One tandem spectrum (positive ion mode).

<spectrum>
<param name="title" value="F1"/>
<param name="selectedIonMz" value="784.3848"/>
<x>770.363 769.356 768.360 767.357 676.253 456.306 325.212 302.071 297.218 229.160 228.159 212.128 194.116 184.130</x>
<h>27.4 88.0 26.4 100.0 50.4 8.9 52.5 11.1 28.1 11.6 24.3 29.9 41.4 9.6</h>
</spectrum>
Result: Best ion formula, uncertain: C37H63BrN5O8+. It comes off at 405 s.
Candidates for C37H59BrN4O8 [M+NH4]+, with the chance of each: Odobromoamide, CCC(C)C1C(=O)OC(C(C)C)C(=O)N2CCCC2C(=O)N(C)C(C(C)C)C(=O)OC(CCCC#CBr)C(C)C(=O)NC(C(C)C)C(=O)N1C (34%); none of these (66%)
Peaks: 769.356: C36H60BrN5O8+•; 767.357: C37H60BrN4O8+ (loss of NH3); 456.306: C23H42N3O6+; 325.212: C17H29N2O4+; 297.218: C16H29N2O3+; 228.159: C12H22NO3+; 212.128: C11H18NO3+

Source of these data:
Organism or sample type: Cyanobacteria
MS platform: maXis
Data set: Cyanobacteria Plate 32 33 34
